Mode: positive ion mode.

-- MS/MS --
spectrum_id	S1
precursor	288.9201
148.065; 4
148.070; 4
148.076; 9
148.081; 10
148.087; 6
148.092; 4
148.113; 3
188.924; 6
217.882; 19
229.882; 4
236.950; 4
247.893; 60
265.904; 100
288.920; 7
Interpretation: Likely inorganic or metal-containing ion. tR 769 s.

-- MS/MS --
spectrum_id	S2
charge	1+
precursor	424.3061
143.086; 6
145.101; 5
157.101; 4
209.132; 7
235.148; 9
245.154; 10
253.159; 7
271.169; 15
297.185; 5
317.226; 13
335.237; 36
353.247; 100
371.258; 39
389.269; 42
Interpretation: Tentatively 7-Ketodeoxycholic acid, CC(CCC(=O)O)C1CCC2C3C(=O)CC4CC(O)CCC4(C)C3CC(O)C12C (C24H38O5, [M+NH4]+). Class: Steroids and steroid derivatives. tR 756 s.
Fragment ions: 389.269 = C24H37O4+ loss of H2O + NH3; 371.258 = C24H35O3+ loss of 2 H2O + NH3; 353.247 = C24H33O2+ loss of H9NO3; 335.237 = C24H31O+ loss of H11NO4; 209.132 = C16H17+; 157.101 = C12H13+; 145.101 = C11H13+; 143.086 = C11H11+
Ranked candidates for C24H38O5 [M+NH4]+: 7-Ketodeoxycholic acid, CC(CCC(=O)O)C1CCC2C3C(=O)CC4CC(O)CCC4(C)C3CC(O)C12C (0.65); something else (0.35)

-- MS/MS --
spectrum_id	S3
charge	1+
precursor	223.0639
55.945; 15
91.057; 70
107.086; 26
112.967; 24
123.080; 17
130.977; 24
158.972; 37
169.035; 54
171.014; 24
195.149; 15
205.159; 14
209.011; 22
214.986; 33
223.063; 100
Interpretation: Small ions: 107.086 C8H11+. No confident formula. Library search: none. tR 759 s.

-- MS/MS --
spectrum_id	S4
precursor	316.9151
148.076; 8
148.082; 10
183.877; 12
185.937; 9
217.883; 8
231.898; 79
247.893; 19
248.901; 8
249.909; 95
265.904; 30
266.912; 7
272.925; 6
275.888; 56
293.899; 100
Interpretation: Likely inorganic or metal-containing ion. tR 790 s.

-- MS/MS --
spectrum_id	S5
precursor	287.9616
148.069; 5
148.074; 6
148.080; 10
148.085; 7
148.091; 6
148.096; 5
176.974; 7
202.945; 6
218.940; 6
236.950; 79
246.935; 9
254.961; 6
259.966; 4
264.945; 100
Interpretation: Likely inorganic or metal-containing ion. tR 764 s.

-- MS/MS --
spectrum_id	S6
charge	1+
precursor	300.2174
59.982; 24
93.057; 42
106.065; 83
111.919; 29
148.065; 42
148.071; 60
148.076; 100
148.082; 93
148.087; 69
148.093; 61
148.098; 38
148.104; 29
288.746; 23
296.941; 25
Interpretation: Best ion formula, uncertain: C16H30NO4+. A better scan would help confirm this. tR 775 s.

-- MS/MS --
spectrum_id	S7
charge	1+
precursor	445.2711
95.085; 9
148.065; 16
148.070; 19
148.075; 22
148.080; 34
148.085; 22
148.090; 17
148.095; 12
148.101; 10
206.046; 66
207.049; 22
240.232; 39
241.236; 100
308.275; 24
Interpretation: Ion formula C20H42N2NaO5S+; adduct and structure open. A better scan would help confirm this. tR 791 s.

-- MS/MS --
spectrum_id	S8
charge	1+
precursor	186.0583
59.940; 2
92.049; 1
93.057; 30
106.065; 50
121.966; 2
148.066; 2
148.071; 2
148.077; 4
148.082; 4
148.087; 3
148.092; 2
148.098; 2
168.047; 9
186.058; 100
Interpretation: Ion C8H12NO2S+, likely [M+H]+ of C8H11NO2S; structure open. Class: Pyridines and derivatives. A better scan would help confirm this. tR 776 s.
Fragment ions: 186.058 = C8H12NO2S+ (precursor); 168.047 = C8H10NOS+ loss of H2O; 106.065 = C7H8N+ loss of CH4O2S; 93.057 = C6H7N+•

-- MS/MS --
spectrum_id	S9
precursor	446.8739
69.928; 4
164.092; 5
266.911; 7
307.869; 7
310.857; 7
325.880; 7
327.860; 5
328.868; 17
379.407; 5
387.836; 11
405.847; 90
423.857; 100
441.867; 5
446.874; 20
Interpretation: Likely inorganic or metal-containing ion. tR 764 s.

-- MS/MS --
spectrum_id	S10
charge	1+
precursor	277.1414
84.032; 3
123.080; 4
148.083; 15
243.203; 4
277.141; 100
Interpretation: Ion formula C14H22NaO4+; adduct and structure open. This ion alone may not settle the call. tR 778 s.

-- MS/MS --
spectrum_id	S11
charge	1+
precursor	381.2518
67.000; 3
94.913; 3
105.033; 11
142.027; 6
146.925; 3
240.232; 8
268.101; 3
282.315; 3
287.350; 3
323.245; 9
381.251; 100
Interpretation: Best ion formula, uncertain: C22H34N2NaO2+. A better scan would help confirm this. tR 784 s.
Fragment ions: 381.251 = C22H34N2NaO2+ (precursor); 323.245 = C20H32N2Na+ loss of C2H2O2; 240.232 = C15H30NO+ loss of C7H4NNaO; 142.027 = C7H5NNaO+; 105.033 = C7H5O+
Ranked candidates for C22H34N2O2 [M+Na]+: Ipenoxazone, CC(C)CC1C(c2ccccc2)OC(=O)N1CCCN1CCCCCC1 (0.22); something else (0.78)

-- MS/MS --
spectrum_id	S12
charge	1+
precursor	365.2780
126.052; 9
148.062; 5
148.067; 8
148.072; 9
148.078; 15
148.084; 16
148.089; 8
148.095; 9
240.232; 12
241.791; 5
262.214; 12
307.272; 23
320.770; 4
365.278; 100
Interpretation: [M+Na]+ of C19H38N2O3; a weak lead is Lauramidopropyl betaine, CCCCCCCCCCCC(=O)NCCC[N+](C)(C)CC(=O)[O-] or something close to it. tR 793 s.
Fragment ions: 365.278 = C19H38N2NaO3+ (precursor); 307.272 = C17H36N2NaO+ loss of C2H2O2; 262.214 = C15H29NNaO+ loss of C4H9NO2; 240.232 = C15H30NO+ loss of C4H8NNaO2; 126.052 = C4H9NNaO2+
Ranked candidates for C19H38N2O3 [M+Na]+: Lauramidopropyl betaine, CCCCCCCCCCCC(=O)NCCC[N+](C)(C)CC(=O)[O-] (0.69); something else (0.31)

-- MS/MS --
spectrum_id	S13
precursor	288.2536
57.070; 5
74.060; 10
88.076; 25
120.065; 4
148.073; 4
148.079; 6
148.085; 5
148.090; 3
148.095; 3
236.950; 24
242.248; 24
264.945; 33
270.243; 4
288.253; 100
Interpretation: Ion formula C16H34NO3+; adduct and structure open. tR 794 s.

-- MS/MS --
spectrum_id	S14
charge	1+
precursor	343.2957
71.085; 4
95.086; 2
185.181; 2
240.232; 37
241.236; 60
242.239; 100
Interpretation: Ion formula C19H39N2O3+; adduct and structure open. Much of the strong signal is not assigned to this ion. tR 783 s.

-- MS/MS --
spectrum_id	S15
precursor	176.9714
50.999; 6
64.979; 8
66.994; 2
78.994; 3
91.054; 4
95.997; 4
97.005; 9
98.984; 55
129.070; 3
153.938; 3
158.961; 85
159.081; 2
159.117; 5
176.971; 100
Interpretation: Tentatively Medronic acid, O=P(O)(O)CP(=O)(O)O (CH6O6P2, [M+H]+). Class: Organic phosphonic acids and derivatives. tR 761 s.
Fragment ions: 176.971 = CH7O6P2+ (precursor); 158.961 = CH5O5P2+ loss of H2O; 97.005 = CH6O3P+ loss of HPO3
Ranked candidates for CH6O6P2 [M+H]+: Medronic acid, O=P(O)(O)CP(=O)(O)O (0.64); something else (0.36)

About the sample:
Organism: Escherichia coli
Instrument: Orbitrap Fusion Lumos
Preparation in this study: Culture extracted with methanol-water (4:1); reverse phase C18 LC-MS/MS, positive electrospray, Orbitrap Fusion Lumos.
Extract: methanol-water (4:1)
Treatment: untreated
Strain: BL21(DE3)
Material: bacterial culture
Genotype: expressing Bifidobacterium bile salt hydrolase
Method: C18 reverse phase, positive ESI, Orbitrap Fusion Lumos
Bile acid set: unconjugated (CD)
Study: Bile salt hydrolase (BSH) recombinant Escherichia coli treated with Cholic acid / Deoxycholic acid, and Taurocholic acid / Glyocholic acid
